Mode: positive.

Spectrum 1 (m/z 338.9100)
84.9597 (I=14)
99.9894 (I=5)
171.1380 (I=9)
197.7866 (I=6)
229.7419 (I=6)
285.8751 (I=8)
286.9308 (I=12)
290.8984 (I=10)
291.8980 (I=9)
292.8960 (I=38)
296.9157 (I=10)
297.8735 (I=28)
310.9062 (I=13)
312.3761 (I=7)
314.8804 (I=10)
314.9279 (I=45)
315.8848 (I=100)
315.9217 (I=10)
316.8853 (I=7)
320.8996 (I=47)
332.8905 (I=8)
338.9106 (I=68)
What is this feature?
Likely inorganic or metal-containing ion. tR 81 s.

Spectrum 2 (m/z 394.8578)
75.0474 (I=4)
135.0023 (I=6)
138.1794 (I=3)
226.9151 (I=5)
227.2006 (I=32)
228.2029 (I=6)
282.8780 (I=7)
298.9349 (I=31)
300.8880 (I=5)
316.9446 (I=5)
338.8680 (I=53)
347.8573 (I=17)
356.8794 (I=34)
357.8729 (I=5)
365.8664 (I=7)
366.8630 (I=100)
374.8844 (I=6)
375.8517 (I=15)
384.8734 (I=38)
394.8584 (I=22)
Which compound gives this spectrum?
Likely inorganic or metal-containing ion. tR 84 s.

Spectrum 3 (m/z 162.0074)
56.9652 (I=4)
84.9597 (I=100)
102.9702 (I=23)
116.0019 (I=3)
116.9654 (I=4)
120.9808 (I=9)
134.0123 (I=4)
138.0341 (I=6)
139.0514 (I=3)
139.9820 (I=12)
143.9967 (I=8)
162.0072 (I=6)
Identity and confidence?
Likely metal adduct ion. tR 82 s.

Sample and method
MS platform: Q Exactive
Study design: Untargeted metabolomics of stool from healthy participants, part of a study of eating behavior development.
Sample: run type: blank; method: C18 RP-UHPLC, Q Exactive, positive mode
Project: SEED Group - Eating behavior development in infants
